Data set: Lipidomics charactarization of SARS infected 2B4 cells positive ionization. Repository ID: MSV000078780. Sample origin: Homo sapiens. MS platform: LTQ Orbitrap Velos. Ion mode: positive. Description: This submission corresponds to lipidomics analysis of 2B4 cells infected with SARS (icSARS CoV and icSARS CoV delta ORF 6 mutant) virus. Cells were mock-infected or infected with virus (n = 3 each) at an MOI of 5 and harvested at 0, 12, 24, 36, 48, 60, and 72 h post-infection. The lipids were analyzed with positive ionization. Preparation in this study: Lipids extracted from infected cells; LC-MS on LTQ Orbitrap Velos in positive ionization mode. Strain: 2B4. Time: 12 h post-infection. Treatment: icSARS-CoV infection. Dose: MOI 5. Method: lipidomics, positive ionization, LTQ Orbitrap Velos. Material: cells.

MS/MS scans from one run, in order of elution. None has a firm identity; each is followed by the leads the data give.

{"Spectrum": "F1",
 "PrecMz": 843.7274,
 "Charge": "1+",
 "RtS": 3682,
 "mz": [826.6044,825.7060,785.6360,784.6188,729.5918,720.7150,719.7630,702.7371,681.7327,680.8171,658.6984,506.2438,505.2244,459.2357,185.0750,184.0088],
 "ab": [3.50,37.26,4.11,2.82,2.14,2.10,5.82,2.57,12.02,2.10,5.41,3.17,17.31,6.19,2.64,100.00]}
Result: Ion formula probably C49H100N2O6P+. This scan alone may not settle the call.

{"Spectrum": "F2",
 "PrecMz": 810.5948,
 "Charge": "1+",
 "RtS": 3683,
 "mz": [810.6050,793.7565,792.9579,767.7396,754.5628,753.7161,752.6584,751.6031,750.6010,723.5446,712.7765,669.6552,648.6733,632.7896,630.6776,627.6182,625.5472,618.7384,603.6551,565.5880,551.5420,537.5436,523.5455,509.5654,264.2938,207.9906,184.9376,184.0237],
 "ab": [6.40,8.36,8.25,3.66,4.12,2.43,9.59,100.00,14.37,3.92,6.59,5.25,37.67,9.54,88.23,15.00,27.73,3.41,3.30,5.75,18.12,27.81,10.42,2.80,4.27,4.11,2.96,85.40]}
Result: Ion formula probably C46H85NO8P+. This scan alone may not settle the call.

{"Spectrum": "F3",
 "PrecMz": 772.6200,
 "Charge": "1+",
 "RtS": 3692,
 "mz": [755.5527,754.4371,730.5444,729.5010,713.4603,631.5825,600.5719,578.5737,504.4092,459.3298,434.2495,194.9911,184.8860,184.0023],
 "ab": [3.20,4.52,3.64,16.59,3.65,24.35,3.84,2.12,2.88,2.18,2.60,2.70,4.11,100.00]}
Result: Ion formula probably C44H87NO7P+. This scan alone may not settle the call.

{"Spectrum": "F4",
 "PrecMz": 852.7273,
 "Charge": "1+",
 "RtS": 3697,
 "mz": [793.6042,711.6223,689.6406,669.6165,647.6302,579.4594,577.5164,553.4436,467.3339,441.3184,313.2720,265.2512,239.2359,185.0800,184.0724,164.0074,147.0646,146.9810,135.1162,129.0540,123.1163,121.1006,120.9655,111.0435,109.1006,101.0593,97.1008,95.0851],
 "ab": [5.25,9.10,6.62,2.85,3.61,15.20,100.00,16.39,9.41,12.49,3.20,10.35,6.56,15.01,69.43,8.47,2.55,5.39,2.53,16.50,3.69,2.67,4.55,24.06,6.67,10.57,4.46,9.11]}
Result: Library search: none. No formula scored well. Low-mass fragments fit 129.0540 C6H9O3+, 111.0435 C6H7O2+, 109.1006 C8H13+, 101.0593 C5H9O2+, 95.0851 C7H11+.

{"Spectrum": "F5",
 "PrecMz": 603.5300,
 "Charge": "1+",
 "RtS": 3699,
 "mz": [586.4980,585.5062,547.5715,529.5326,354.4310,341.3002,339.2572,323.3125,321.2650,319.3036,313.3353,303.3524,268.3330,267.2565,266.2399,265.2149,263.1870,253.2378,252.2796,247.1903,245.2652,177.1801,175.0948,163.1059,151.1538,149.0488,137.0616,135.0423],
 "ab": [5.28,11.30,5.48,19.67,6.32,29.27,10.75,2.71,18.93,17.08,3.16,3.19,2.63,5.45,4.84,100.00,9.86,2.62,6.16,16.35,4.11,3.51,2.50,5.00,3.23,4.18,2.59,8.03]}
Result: Ion formula probably C39H71O4+. This scan alone may not settle the call. (p = 0.86).
Annotated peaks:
529.5326 C37H69O+ (loss of C2H2O3)
265.2149 C17H29O2+

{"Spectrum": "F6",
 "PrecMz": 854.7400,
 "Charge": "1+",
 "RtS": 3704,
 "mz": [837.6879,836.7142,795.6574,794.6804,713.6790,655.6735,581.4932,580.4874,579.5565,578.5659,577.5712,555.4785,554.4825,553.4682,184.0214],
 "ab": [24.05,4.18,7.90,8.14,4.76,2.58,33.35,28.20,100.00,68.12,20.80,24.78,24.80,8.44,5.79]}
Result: Ion formula C51H100NO8+; adduct and structure open. This scan alone may not settle the call.

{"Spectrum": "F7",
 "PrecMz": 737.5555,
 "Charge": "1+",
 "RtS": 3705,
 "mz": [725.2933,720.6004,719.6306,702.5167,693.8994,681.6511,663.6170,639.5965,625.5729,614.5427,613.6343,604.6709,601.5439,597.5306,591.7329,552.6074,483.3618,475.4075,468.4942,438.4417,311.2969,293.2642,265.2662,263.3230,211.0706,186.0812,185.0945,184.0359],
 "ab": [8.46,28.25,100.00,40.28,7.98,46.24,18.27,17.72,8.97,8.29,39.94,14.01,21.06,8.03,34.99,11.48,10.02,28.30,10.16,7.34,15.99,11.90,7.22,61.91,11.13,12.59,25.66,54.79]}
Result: Ion formula probably C42H78N2O6P+. This scan alone may not settle the call.

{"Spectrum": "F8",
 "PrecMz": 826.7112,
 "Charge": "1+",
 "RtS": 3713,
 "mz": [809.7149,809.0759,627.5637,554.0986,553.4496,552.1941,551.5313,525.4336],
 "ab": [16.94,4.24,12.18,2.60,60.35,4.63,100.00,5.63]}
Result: Ion formula C49H96NO8+; adduct and structure open. This scan alone may not settle the call.

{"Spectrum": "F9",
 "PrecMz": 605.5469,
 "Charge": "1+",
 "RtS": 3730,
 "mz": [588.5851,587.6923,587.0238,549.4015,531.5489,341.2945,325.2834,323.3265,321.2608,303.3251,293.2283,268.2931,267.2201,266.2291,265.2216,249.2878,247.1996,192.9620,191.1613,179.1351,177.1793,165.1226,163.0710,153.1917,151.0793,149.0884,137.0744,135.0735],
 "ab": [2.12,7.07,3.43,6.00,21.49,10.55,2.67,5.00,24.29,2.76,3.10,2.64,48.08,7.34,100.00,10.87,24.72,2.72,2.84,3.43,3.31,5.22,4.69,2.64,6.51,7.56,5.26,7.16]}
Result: Ion formula C39H73O4+; adduct and structure open. This scan alone may not settle the call.

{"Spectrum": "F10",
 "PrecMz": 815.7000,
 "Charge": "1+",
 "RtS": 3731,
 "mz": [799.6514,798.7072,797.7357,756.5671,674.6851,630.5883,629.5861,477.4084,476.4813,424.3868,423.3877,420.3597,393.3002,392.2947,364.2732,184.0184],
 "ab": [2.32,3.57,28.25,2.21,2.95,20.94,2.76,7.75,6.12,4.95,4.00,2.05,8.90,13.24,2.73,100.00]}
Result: Ion formula probably C47H96N2O6P+.

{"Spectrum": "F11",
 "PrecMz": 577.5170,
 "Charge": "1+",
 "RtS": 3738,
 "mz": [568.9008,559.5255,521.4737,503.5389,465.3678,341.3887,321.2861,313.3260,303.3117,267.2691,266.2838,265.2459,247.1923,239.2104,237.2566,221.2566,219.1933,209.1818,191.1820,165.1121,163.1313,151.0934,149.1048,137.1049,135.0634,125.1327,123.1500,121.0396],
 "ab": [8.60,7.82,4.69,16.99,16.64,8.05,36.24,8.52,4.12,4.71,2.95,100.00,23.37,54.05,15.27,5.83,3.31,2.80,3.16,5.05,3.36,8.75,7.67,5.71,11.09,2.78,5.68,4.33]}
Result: Ion formula C37H69O4+; adduct and structure open. This scan alone may not settle the call.

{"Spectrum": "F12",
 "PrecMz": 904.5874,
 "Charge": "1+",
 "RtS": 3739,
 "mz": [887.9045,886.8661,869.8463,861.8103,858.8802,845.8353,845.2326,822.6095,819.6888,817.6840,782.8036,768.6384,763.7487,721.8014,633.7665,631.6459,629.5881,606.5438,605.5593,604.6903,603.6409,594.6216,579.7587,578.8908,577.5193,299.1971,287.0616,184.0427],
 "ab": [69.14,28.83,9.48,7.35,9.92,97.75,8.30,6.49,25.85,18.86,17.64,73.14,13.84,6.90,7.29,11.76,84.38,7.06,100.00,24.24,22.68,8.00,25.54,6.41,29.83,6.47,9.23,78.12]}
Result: Ion formula probably C47H87NO13P+.

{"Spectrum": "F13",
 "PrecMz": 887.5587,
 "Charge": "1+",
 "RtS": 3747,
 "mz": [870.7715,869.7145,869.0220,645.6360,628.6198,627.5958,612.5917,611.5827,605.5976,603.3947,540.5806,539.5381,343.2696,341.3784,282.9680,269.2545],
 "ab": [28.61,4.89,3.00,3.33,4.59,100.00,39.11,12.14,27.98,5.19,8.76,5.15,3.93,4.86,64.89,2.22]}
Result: A weak lead: PI 38:4, C47H83O13P, [M+H]+. This scan alone may not settle the call. (p = 0.69).
Annotated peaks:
605.5976 C44H77+
539.5381 C35H71O3+
282.9680 C3H8O13P+

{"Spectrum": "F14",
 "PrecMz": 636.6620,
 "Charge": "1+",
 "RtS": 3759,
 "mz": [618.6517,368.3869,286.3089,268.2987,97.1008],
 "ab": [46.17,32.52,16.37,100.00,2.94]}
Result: Tentatively N-[(2S,3R)-3-hydroxyoctadecan-2-yl]tetracosanamide, CCCCCCCCCCCCCCCCCCCCCCCC(=O)NC(C)C(O)CCCCCCCCCCCCCCC or a related isomer (C42H85NO2, [M+H]+). (p = 0.53).
Annotated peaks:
618.6517 C42H84NO+ (loss of H2O)
368.3869 C24H50NO+
286.3089 C18H40NO+
268.2987 C18H38N+
Candidates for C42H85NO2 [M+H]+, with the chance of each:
N-[(2S,3R)-3-hydroxyoctadecan-2-yl]tetracosanamide, CCCCCCCCCCCCCCCCCCCCCCCC(=O)NC(C)C(O)CCCCCCCCCCCCCCC (0.53)
N-(1-hydroxyoctadecan-2-yl)tetracosanamide, CCCCCCCCCCCCCCCCCCCCCCCC(=O)NC(CO)CCCCCCCCCCCCCCCC (0.05)
none of these (0.42)

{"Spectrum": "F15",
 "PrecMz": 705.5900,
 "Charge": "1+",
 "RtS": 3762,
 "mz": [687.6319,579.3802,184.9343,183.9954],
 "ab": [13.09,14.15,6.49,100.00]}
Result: Ion formula probably C39H82N2O6P+. This scan alone may not settle the call.

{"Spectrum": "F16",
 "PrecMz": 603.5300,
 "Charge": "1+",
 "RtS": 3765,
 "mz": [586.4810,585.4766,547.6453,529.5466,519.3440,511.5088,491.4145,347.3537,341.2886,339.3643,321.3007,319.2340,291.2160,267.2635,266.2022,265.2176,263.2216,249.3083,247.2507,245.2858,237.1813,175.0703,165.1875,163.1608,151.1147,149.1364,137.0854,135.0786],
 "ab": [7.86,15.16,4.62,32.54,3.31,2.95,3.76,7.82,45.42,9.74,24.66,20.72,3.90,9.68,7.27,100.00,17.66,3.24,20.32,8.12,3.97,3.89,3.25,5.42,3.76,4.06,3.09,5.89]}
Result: Ion formula C39H71O4+; adduct and structure open. This scan alone may not settle the call.

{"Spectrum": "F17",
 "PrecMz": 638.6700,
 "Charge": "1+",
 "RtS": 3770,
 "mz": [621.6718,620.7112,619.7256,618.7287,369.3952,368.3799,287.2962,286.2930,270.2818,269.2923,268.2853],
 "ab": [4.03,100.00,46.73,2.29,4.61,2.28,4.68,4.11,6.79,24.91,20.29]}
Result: Reads as inorganic or metal-containing ion. This scan alone may not settle the call. (p = 0.75)

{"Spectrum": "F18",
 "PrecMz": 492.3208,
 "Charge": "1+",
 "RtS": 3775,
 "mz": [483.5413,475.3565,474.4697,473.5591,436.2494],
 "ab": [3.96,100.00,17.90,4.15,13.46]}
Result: Ion formula probably C28H47NO4P+. This ion alone may not settle the call. Some main peaks are unassigned, so the spectrum may be mixed.

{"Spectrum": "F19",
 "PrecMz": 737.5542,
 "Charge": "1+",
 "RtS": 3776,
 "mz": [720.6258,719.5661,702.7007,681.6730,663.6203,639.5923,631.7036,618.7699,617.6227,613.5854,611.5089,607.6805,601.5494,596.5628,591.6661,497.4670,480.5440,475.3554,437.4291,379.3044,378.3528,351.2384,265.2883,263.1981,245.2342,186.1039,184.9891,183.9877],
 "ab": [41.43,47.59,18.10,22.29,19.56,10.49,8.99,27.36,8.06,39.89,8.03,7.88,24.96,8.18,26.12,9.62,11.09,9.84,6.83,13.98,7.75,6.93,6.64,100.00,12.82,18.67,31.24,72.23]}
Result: Ion formula probably C42H78N2O6P+. This scan alone may not settle the call.
